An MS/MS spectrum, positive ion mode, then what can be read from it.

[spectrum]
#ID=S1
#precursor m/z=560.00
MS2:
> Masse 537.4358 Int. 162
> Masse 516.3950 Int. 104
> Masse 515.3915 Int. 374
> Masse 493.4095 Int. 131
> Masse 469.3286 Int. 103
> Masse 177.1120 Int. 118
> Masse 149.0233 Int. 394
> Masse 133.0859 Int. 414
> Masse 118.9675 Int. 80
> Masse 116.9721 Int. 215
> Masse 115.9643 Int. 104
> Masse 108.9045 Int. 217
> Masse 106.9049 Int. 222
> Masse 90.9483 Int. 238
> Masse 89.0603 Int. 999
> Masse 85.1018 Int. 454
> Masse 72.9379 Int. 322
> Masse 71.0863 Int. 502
Low-mass fragments fit 89.0603 C4H9O2+, 85.1018 C6H13+, 71.0863 C5H11+. It comes off at 45.2 min.

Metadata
MS platform: Q Exactive
Data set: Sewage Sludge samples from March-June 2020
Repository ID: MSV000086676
